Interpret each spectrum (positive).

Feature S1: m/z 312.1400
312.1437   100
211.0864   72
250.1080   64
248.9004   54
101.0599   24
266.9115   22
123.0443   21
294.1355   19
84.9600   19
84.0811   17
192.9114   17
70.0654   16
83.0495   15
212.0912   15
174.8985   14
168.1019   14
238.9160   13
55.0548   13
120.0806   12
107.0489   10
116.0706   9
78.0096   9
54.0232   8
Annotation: Low-mass fragments fit 120.0806 C8H10N+, 116.0706 C5H10NO2+, 101.0599 C5H9O2+, 84.0811 C5H10N+, 83.0495 C5H7O+, 70.0654 C4H8N+, 55.0548 C4H7+. Elutes at 2.8 min.

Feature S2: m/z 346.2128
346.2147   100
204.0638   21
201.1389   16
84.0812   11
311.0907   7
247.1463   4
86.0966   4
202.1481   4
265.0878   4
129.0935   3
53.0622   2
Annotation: Best ion formula, uncertain: C19H28N3O3+. This ion alone may not settle the call. Elutes at 2.9 min.

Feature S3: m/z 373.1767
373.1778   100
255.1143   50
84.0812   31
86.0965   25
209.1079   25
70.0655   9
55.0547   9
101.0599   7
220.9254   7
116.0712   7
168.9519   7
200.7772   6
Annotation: Low-mass fragments fit 116.0712 C5H10NO2+, 101.0599 C5H9O2+, 86.0965 C5H12N+, 84.0812 C5H10N+, 70.0655 C4H8N+, 55.0547 C4H7+. Tentative formulas, best first: C20H25N2O5+ (82% of fragment height). Elutes at 2.9 min.

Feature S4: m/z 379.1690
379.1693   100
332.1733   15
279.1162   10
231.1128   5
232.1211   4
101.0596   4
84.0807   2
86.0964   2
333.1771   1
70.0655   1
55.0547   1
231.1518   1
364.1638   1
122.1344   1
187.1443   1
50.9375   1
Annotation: Low-mass fragments fit 86.0964 C5H12N+, 84.0807 C5H10N+, 70.0655 C4H8N+, 55.0547 C4H7+. Tentative formulas, best first: C19H27N2O4S+ (83% of fragment height). Elutes at 2.9 min.

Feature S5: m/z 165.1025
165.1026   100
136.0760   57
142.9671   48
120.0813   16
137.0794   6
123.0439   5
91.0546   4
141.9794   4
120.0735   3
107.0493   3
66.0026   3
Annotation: Mass differences fit CH3NO to 120.0813. Best ion formula, uncertain: C9H13N2O+. Confidence 0.87. Elutes at 2.9 min.
Chance of each structure for C9H12N2O [M+H]+: NC(=O)C(N)Cc1ccccc1, p=0.38 | Kynuramine, NCCC(=O)c1ccccc1N, p=0.05 | other, p=0.57

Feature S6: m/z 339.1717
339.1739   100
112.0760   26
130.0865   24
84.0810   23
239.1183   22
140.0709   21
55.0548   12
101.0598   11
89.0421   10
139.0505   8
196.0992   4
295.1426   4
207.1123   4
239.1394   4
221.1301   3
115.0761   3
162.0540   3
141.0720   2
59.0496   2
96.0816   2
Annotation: Low-mass fragments fit 140.0709 C7H10NO2+, 139.0505 C6H7N2O2+, 130.0865 C6H12NO2+, 115.0761 C6H11O2+, 112.0760 C6H10NO+, 101.0598 C5H9O2+, 84.0810 C5H10N+, 55.0548 C4H7+. Tentative formulas, best first: C20H23N2O3+ (81% of fragment height). Elutes at 2.9 min.

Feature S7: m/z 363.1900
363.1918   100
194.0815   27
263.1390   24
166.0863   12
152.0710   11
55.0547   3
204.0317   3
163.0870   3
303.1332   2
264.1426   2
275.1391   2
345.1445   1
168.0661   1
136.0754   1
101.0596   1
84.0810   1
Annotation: Low-mass fragments fit 152.0710 C8H10NO2+, 55.0547 C4H7+. Elutes at 2.9 min.

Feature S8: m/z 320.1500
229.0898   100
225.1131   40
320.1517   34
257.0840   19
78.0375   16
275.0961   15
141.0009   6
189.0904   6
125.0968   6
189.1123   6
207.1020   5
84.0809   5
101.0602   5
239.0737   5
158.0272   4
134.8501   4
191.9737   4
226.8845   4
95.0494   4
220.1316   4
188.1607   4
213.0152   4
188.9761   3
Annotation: Low-mass fragments fit 125.0968 C8H13O+, 84.0809 C5H10N+. Tentative formulas, best first: C17H22NO5+ (52% of fragment height). Elutes at 2.9 min.

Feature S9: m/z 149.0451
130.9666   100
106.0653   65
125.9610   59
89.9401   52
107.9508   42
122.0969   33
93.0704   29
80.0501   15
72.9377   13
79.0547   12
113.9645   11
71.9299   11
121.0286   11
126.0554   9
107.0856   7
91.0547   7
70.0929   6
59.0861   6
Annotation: Low-mass fragments fit 126.0554 C6H8NO2+, 80.0501 C5H6N+, 79.0547 C6H7+. Elutes at 2.9 min.

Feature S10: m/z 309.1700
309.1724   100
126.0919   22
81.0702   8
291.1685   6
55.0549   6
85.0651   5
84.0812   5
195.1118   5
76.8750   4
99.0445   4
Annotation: Low-mass fragments fit 126.0919 C7H12NO+, 99.0445 C5H7O2+, 85.0651 C5H9O+, 84.0812 C5H10N+, 81.0702 C6H9+, 55.0549 C4H7+. Elutes at 2.9 min.

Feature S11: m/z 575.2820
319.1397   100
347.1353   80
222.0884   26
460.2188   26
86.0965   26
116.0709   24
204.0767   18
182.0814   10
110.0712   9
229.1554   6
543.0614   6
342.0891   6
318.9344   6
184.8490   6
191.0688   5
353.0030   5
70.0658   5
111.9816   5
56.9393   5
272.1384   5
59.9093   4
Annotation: Low-mass fragments fit 116.0709 C5H10NO2+, 110.0712 C5H8N3+, 86.0965 C5H12N+. Tentative formulas, best first: C27H39N6O8+ (78% of fragment height). Elutes at 3.0 min.

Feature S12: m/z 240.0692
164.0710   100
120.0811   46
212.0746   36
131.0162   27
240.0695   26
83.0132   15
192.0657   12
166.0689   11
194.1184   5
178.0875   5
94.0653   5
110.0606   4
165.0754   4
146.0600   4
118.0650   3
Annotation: Mass differences fit CO to 212.0746, CH4S to 192.0657, C2H2O3 to 166.0689. Best ion formula, uncertain: C11H14NO3S+. Confidence 0.58. Elutes at 3.0 min.
Chance of each structure for C11H13NO3S [M+H]+: CSCCC1C(=O)OCc2ccc(C=O)n21, p=0.10 | other, p=0.90

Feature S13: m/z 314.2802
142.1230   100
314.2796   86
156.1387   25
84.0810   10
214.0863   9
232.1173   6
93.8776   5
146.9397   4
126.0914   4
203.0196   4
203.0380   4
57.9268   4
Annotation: C17H36N3O2+; most likely C17H35N3O2 as [M+H]+. No structure assigned. This scan alone may not settle the call. Confidence 0.88. Elutes at 3.0 min.

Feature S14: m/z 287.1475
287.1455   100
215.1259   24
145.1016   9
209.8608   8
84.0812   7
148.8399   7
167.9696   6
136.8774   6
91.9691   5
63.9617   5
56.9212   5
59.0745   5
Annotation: Low-mass fragments fit 145.1016 C11H13+, 84.0812 C5H10N+. Elutes at 3.0 min.

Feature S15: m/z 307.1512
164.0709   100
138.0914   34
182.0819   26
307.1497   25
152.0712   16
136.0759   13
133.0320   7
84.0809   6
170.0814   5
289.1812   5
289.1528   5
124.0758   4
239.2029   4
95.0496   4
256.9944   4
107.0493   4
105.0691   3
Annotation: Best ion formula, uncertain: C15H24NaO5+. This ion alone may not settle the call. Some main peaks are unassigned, so the spectrum may be mixed. Elutes at 3.0 min.

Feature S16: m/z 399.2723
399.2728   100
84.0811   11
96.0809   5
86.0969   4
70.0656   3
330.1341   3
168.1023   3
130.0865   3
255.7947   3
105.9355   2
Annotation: Low-mass fragments fit 130.0865 C6H12NO2+, 96.0809 C6H10N+, 86.0969 C5H12N+, 84.0811 C5H10N+, 70.0656 C4H8N+. Elutes at 3.0 min.

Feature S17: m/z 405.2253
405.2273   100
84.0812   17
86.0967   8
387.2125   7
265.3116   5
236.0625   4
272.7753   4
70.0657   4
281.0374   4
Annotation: Low-mass fragments fit 86.0967 C5H12N+, 84.0812 C5H10N+, 70.0657 C4H8N+. Elutes at 3.0 min.

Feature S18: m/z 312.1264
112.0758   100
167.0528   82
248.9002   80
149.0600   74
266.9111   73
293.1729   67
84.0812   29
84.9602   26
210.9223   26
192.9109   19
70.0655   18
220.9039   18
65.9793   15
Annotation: Low-mass fragments fit 112.0758 C6H10NO+, 84.0812 C5H10N+, 70.0655 C4H8N+. Elutes at 3.0 min.

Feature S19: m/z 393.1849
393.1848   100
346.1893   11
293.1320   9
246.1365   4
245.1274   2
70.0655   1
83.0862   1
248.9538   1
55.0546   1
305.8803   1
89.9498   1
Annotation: Low-mass fragments fit 83.0862 C6H11+, 70.0655 C4H8N+, 55.0546 C4H7+. Tentative formulas, best first: C20H29N2O4S+ (73% of fragment height). Elutes at 3.1 min.

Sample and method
Organism or sample type: Rattus norvegicus
Mass spectrometer: Q Exactive
Preparation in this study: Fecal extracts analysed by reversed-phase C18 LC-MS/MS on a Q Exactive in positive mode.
Sample metadata: treatment: prebiotic diet; material: feces
Data set: ONR Primary - Rat - fecal
